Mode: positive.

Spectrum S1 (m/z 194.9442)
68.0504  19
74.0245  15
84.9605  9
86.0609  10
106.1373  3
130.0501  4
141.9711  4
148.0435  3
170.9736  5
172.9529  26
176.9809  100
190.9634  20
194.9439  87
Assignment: Reads as inorganic or metal-containing ion. RT = 1.9 min

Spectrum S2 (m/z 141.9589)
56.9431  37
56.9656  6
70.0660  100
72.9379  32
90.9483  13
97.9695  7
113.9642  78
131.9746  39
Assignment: Reads as inorganic or metal-containing ion. RT = 1.9 min

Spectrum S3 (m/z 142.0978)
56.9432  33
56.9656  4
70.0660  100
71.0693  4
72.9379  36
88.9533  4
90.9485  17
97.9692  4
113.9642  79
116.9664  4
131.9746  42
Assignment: Composition C6H12N3O+; not identified further. Some main peaks are unassigned, so the spectrum may be mixed. RT = 1.9 min

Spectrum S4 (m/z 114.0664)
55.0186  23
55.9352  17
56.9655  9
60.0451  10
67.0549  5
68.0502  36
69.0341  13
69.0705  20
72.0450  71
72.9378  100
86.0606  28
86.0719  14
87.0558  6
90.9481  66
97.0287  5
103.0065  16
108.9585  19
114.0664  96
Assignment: Best ion formula, uncertain: C4H8N3O+. This scan alone may not settle the call. RT = 1.9 min

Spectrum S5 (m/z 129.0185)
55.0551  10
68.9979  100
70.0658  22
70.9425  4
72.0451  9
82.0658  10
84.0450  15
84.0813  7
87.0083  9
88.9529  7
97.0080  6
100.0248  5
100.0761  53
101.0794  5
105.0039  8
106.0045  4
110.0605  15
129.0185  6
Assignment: Neutral losses: C2H4O2 to 68.9979. Low-mass fragments fit 87.0083 C3H3O3+. RT = 1.9 min

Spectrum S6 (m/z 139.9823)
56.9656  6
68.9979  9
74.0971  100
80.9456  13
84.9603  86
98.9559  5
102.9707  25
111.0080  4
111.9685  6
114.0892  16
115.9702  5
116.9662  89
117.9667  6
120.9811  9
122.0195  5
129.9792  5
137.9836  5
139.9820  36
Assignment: Reads as inorganic or metal-containing ion. RT = 1.9 min

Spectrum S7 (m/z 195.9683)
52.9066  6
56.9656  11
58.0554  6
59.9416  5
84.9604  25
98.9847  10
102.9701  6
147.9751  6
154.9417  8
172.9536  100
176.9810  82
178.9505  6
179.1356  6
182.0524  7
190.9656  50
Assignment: Reads as inorganic or metal-containing ion. RT = 1.9 min

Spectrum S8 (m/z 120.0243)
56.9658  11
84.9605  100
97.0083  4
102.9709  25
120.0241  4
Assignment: Reads as inorganic or metal-containing ion. RT = 2.0 min

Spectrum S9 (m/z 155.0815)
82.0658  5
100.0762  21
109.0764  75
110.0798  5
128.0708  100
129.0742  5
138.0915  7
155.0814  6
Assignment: Likely 1-(cyanomethyl)pyrrolidine-2-carboxylic acid, N#CCN1CCCC1C(=O)O (C7H10N2O2, [M+H]+). RT = 2.0 min.
Assigned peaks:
- 82.0658 C5H8N+
- 100.0762 C5H10NO+
- 109.0764 C6H9N2+
- 128.0708 C6H10NO2+
- 155.0814 precursor
Ranked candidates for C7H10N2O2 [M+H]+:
- 1-(cyanomethyl)pyrrolidine-2-carboxylic acid, N#CCN1CCCC1C(=O)O (72%)
- none of these (28%)

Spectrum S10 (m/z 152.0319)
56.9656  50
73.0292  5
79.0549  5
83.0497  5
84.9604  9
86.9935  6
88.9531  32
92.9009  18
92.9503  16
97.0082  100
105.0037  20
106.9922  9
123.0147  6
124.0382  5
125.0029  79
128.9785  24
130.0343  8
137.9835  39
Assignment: Composition C5H7NNaO3+; not identified further. This ion alone may not settle the call. Some main peaks are unassigned, so the spectrum may be mixed. RT = 2.0 min

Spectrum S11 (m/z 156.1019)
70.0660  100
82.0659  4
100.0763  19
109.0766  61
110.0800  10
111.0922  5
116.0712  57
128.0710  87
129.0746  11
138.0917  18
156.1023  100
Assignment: Likely formula C8H13NO2 ([M+H]+, ion C8H14NO2+). RT = 2.0 min.
Assigned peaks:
- 70.0660 C4H8N+
- 82.0659 C5H8N+
- 100.0763 C5H10NO+
- 116.0712 C5H10NO2+
- 128.0710 C6H10NO2+
- 138.0917 C8H12NO+
- 156.1023 precursor

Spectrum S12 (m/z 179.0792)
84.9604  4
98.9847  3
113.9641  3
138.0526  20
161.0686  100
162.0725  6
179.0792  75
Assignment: Best ion formula, uncertain: C7H12N2NaO2+. RT = 2.0 min.
Assigned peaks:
- 138.0526 C5H9NNaO2+
- 161.0686 C7H10N2NaO+
- 179.0792 precursor

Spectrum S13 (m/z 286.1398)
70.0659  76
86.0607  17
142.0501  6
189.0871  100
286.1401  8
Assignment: Likely O=C(O)CNC(=O)C1CC(O)CN1C(=O)C1CCCN1 or a close isomer (C12H19N3O5, [M+H]+). Likely class: Carboxylic acids and derivatives. RT = 2.0 min.
Assigned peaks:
- 70.0659 C4H8N+
- 86.0607 C4H8NO+
- 142.0501 C6H8NO3+
- 189.0871 C7H13N2O4+
- 286.1401 precursor
Ranked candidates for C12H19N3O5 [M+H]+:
- O=C(O)CNC(=O)C1CC(O)CN1C(=O)C1CCCN1 (71%)
- none of these (29%)

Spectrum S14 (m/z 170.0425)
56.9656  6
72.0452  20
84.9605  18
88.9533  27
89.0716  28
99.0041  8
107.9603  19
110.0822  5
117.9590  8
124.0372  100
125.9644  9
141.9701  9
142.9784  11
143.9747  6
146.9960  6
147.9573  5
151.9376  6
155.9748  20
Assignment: Best ion formula, uncertain: C5H9NNaO4+. This ion alone may not settle the call. RT = 2.0 min

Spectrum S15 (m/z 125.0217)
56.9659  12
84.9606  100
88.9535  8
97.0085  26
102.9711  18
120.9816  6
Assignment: Reads as inorganic or metal-containing ion. RT = 2.0 min

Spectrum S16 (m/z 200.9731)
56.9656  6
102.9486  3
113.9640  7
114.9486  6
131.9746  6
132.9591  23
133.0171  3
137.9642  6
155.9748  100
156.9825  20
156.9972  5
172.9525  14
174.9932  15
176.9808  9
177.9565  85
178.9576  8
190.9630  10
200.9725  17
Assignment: Reads as inorganic or metal-containing ion. RT = 2.0 min

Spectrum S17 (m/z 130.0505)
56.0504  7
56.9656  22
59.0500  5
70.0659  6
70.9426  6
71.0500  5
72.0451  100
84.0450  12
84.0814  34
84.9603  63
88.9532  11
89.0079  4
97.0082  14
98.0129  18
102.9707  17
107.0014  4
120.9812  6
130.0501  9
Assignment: Composition C5H8NO3+; not identified further. Some main peaks are unassigned, so the spectrum may be mixed. RT = 2.0 min

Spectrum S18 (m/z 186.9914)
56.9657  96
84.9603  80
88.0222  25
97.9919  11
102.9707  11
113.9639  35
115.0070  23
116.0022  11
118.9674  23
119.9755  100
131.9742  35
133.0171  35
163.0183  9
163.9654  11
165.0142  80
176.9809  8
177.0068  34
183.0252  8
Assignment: Reads as inorganic or metal-containing ion. RT = 2.0 min

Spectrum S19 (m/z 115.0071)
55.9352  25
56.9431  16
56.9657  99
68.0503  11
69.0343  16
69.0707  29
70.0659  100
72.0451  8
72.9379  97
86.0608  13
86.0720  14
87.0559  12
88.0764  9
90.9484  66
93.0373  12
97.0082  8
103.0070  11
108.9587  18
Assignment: Not annotated. RT = 2.0 min

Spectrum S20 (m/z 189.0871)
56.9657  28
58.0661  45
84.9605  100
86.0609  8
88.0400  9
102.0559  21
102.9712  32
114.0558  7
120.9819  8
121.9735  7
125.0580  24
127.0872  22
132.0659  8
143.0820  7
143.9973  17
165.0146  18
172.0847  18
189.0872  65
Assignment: Best ion formula, uncertain: C7H13N2O4+. Some main peaks are unassigned, so the spectrum may be mixed. RT = 2.0 min

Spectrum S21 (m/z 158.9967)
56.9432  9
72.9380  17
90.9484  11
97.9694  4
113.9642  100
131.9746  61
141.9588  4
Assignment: Reads as inorganic or metal-containing ion. RT = 2.0 min

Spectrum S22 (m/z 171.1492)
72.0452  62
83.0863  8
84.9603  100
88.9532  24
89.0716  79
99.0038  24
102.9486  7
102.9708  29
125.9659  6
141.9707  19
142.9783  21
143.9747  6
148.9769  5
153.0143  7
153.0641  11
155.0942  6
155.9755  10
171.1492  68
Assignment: Best ion formula, uncertain: C9H19N2O+. Some main peaks are unassigned, so the spectrum may be mixed. RT = 2.1 min

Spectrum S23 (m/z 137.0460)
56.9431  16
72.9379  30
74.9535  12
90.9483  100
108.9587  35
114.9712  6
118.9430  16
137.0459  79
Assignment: Best ion formula, uncertain: C5H5N4O+. Some main peaks are unassigned, so the spectrum may be mixed. RT = 2.1 min

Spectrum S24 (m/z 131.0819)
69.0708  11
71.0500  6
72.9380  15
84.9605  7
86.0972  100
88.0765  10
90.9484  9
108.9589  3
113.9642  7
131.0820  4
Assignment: Best ion formula, uncertain: C5H11N2O2+. This ion alone may not settle the call. Some main peaks are unassigned, so the spectrum may be mixed. RT = 2.1 min

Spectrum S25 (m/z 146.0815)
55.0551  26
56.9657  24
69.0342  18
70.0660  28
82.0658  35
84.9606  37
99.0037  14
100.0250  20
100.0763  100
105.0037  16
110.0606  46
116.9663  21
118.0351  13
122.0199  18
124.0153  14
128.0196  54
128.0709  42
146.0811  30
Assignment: Likely formula C6H11NO3 ([M+H]+, ion C6H12NO3+). RT = 2.1 min.
Assigned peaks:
- 55.0551 C4H7+
- 69.0342 C4H5O+
- 70.0660 C4H8N+
- 82.0658 C5H8N+
- 100.0763 C5H10NO+
- 110.0606 C6H8NO+
- 128.0709 C6H10NO2+
- 146.0811 precursor

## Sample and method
Source: Equus caballus
Run details: health: equine metabolic syndrome (EMS treated group); method: dd-MS2 acquisition; material: blood plasma
Study: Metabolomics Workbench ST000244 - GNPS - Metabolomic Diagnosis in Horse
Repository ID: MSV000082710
